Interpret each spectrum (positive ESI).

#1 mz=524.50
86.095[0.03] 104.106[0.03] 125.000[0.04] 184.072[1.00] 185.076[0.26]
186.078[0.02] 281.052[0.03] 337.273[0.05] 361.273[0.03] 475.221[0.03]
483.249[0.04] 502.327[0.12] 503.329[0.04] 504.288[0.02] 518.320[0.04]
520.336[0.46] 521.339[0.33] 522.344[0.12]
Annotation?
Likely siloxane background ion. This scan alone may not settle the call. Confidence 0.93. Retention 16.6 min.

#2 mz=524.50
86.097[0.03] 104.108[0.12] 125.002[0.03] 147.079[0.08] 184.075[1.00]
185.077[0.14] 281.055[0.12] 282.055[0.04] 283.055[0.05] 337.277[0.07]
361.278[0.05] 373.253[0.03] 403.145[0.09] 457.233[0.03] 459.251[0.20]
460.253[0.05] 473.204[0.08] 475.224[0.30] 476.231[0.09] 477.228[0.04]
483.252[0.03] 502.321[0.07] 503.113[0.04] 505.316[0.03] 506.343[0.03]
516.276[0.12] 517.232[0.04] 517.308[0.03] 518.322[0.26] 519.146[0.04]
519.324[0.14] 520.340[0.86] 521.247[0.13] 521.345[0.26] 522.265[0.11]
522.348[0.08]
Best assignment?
Likely siloxane background ion. This scan alone may not settle the call. Confidence 0.93. Retention 16.5 min.

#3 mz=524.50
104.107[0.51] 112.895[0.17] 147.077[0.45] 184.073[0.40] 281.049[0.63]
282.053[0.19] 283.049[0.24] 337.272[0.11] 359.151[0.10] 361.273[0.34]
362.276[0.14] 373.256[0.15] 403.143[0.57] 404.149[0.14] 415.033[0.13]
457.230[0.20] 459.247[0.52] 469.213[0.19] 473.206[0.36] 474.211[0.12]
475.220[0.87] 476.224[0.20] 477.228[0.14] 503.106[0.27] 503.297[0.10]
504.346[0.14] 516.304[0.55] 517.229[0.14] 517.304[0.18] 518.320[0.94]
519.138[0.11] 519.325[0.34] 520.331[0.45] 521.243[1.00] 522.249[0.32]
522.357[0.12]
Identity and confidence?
Likely siloxane background ion. This scan alone may not settle the call. Confidence 0.93. Retention 16.5 min.

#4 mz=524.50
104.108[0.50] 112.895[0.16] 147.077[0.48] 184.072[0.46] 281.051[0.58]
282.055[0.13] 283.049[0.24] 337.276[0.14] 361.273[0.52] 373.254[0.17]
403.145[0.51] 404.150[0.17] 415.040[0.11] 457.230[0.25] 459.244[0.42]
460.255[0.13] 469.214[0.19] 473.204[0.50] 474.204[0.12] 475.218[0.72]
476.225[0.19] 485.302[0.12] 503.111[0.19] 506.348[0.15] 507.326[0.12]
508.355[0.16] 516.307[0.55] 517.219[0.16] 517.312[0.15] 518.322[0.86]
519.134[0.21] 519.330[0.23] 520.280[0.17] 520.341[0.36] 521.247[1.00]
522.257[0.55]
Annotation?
Likely siloxane background ion. This scan alone may not settle the call. Confidence 0.93. Retention 16.5 min.

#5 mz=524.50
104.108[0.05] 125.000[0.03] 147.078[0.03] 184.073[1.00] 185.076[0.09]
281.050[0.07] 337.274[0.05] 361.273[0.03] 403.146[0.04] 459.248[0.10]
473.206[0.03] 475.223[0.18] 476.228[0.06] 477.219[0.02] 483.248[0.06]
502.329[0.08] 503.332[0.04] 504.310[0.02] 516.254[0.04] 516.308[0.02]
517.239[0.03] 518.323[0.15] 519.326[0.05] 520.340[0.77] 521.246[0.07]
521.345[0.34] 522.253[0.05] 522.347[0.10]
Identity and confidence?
Likely siloxane background ion. This scan alone may not settle the call. Confidence 0.93. Retention 16.5 min.

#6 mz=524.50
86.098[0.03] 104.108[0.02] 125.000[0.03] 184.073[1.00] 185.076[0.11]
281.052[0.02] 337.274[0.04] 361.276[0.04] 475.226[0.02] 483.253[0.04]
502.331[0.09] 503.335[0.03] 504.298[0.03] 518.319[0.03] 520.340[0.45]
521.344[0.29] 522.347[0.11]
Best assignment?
Likely siloxane background ion. This scan alone may not settle the call. Confidence 0.93. Retention 16.6 min.

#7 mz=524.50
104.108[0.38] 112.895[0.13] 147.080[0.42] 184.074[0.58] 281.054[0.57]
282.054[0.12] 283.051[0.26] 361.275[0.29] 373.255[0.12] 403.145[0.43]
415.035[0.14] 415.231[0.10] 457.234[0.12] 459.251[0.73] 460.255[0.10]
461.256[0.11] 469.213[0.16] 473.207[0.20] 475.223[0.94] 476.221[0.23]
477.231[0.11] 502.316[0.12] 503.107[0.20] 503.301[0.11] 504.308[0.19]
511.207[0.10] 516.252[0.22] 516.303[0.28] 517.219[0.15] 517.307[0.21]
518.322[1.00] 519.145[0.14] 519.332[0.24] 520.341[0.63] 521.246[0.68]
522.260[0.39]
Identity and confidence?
Likely siloxane background ion. This scan alone may not settle the call. Confidence 0.93. Retention 16.5 min.

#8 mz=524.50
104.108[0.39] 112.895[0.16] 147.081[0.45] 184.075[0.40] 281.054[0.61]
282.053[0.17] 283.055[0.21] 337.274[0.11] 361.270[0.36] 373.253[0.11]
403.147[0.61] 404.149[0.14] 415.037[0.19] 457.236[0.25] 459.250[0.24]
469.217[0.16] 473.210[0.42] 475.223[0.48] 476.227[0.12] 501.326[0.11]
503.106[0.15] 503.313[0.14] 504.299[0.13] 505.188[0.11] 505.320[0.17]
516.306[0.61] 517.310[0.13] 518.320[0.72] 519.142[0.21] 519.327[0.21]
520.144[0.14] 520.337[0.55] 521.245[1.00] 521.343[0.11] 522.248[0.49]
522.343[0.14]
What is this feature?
Likely siloxane background ion. This scan alone may not settle the call. Confidence 0.93. Retention 16.4 min.

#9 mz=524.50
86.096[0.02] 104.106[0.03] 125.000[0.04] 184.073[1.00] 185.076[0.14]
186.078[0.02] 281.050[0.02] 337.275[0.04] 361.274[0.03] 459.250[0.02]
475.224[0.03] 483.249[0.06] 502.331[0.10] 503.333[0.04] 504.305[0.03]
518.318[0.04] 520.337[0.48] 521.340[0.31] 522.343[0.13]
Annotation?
Likely siloxane background ion. This scan alone may not settle the call. Confidence 0.93. Retention 16.6 min.

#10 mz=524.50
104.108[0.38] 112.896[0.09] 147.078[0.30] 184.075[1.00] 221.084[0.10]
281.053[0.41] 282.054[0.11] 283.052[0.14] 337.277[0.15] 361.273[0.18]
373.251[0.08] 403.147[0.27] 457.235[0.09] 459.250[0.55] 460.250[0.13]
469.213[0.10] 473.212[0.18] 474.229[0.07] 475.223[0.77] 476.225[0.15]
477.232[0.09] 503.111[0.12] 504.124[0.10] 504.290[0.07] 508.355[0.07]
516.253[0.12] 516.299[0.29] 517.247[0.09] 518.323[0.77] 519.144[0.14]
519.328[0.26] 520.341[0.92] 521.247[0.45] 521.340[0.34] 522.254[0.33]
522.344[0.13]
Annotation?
Likely siloxane background ion. This scan alone may not settle the call. Confidence 0.93. Retention 16.5 min.

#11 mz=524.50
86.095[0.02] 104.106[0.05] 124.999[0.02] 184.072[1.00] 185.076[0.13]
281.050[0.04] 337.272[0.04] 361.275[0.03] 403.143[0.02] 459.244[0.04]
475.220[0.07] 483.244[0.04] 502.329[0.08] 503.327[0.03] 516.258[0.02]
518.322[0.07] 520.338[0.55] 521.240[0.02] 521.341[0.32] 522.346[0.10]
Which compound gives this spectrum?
Likely siloxane background ion. This scan alone may not settle the call. Confidence 0.93. Retention 16.5 min.

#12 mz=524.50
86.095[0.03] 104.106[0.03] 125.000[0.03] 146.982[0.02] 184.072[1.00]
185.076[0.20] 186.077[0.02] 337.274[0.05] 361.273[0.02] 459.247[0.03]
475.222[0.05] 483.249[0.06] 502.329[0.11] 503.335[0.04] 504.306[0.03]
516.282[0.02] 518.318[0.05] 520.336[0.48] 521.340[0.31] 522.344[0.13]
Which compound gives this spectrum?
Likely siloxane background ion. This scan alone may not settle the call. Confidence 0.93. Retention 16.6 min.

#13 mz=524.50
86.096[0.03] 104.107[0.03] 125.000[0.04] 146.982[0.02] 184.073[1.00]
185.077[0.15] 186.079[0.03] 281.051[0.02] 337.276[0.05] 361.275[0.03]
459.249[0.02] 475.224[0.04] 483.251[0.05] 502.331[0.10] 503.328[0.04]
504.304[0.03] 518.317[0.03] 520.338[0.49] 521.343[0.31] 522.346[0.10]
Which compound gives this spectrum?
Likely siloxane background ion. This scan alone may not settle the call. Confidence 0.93. Retention 16.6 min.

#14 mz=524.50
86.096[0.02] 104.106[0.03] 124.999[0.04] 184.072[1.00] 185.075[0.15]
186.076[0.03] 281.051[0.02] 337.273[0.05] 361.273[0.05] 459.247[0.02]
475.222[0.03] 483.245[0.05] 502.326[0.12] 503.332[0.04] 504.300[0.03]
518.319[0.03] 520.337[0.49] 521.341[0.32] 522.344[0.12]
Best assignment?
Likely siloxane background ion. This scan alone may not settle the call. Confidence 0.93. Retention 16.6 min.

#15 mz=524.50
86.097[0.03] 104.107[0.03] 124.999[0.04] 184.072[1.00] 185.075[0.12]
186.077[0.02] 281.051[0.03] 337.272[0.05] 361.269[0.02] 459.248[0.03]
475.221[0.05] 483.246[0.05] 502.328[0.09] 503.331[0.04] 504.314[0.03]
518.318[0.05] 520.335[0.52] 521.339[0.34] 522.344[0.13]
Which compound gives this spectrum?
Likely siloxane background ion. This scan alone may not settle the call. Confidence 0.93. Retention 16.5 min.

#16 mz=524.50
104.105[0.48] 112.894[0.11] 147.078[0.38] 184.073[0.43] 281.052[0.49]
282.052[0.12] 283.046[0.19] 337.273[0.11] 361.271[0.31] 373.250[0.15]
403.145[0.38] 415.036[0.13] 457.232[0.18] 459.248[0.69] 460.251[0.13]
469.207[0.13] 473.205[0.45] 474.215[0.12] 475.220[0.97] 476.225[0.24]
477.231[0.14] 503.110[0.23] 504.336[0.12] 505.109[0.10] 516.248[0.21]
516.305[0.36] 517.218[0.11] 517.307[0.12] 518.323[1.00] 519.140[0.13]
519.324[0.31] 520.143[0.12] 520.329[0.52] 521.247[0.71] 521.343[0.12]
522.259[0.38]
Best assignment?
Likely siloxane background ion. This scan alone may not settle the call. Confidence 0.93. Retention 16.5 min.

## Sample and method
Species: Homo sapiens
Acquired on: TripleTOF 5600+
Study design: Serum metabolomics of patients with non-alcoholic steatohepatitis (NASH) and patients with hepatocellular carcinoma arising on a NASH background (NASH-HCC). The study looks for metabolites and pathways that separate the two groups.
Clinical group: NASH without carcinoma
Method: SWATH positive mode
Material: serum
Study: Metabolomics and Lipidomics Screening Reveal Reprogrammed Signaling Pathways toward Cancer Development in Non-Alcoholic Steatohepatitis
